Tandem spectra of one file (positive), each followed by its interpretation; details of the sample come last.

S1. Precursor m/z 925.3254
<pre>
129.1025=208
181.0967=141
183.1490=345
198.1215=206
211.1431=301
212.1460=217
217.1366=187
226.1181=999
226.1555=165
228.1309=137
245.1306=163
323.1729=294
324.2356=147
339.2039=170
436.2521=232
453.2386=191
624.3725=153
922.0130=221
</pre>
Small ions: 129.1025 C6H13N2O+. No confident formula. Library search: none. Observed at 5.1 min.

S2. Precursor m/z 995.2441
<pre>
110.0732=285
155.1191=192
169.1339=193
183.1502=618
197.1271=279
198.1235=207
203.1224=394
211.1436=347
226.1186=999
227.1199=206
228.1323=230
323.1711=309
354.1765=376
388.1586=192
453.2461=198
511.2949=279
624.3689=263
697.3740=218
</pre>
Small ions: 169.1339 C9H17N2O+. No confident formula. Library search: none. Observed at 5.2 min.

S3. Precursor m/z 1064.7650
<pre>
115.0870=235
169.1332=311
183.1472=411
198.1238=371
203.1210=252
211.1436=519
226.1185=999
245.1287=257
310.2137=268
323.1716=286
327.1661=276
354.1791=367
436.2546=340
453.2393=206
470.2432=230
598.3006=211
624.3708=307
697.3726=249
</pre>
Small ions: 115.0870 C5H11N2O+. No confident formula. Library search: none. Observed at 5.2 min.

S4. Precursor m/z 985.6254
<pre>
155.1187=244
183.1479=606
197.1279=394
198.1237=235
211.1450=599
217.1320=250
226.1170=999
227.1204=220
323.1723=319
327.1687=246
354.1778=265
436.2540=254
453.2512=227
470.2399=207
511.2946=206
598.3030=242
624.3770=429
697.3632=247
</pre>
Small ions: 155.1187 C8H15N2O+. No confident formula. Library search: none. Observed at 5.2 min.

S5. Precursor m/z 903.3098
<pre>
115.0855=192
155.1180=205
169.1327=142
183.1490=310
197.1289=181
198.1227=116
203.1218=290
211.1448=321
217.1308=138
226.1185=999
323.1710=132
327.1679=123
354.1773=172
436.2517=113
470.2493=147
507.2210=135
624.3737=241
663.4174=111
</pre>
Small ions: 155.1180 C8H15N2O+. No confident formula. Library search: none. Observed at 5.2 min.

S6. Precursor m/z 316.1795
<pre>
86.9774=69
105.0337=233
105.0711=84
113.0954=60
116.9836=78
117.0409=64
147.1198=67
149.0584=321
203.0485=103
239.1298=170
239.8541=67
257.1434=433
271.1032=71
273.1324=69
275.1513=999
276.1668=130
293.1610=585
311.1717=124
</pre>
No confident formula. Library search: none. Observed at 7.0 min.

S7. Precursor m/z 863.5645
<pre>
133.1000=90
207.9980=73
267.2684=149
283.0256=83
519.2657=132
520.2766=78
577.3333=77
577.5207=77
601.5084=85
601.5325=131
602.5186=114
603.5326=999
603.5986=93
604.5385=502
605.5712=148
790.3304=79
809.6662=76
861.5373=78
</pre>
Likely formula C45H83O13P ([M+H]+, ion C45H84O13P+). Class: Glycerophospholipids. Observed at 8.4 min.
Assigned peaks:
603.5326 C39H71O4+
577.5207 C37H69O4+
577.3333 C25H54O12P+
267.2684 C18H35O+

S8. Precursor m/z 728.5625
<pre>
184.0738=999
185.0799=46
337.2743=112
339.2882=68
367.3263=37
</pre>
Best ion formula, uncertain: C41H79NO7P+. Class: Glycerophospholipids. This scan alone may not settle the call. Observed at 9.2 min.
Assigned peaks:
339.2882 C21H39O3+
337.2743 C21H37O3+
184.0738 C5H15NO4P+

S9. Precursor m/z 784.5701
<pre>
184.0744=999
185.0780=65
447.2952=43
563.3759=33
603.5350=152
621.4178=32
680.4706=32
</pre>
Tentatively arachidonoyl monothiophosphatidylcholine, CCCCCC=CCC=CCC=CCC=CCCCC(=O)SC(COCCCCCCCCCCCCCCCC)COP(=O)(O)OCC[N+](C)(C)C or a related isomer (C44H83NO6PS, [M]+). This scan alone may not settle the call. Observed at 9.6 min.
Assigned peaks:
447.2952 C27H43O3S+
184.0744 C5H15NO4P+
Possible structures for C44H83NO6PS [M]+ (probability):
arachidonoyl monothiophosphatidylcholine, CCCCCC=CCC=CCC=CCC=CCCCC(=O)SC(COCCCCCCCCCCCCCCCC)COP(=O)(O)OCC[N+](C)(C)C: 63%
not listed: 37%

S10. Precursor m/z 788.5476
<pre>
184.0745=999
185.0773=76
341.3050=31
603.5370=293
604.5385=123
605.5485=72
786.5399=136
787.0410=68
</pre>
Ion formula C42H79NO10P+; adduct and structure open. This scan alone may not settle the call. Observed at 9.6 min.

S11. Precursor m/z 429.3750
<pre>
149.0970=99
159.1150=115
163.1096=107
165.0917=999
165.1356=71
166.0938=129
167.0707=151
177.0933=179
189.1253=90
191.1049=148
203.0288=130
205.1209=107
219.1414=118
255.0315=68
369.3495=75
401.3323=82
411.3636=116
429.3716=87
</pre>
Ion formula C29H49O2+; adduct and structure open. This scan alone may not settle the call. Observed at 10.1 min.

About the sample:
Sample origin: Homo sapiens
MS platform: maXis
Study design: Untargeted LC-MS/MS metabolomics of human breast milk samples from healthy donors, extracted with methanol-water and run in plates alongside solvent blanks. The deposit is a sample collection without an intervention or group comparison.
Run details: extract: methanol-water (4:1); material: breast milk; method: positive ESI, C18 RP-UPLC, maXis Impact, 5 uL injection; clinical group: healthy
Tags: breast milk, GNPS, SEED CMI
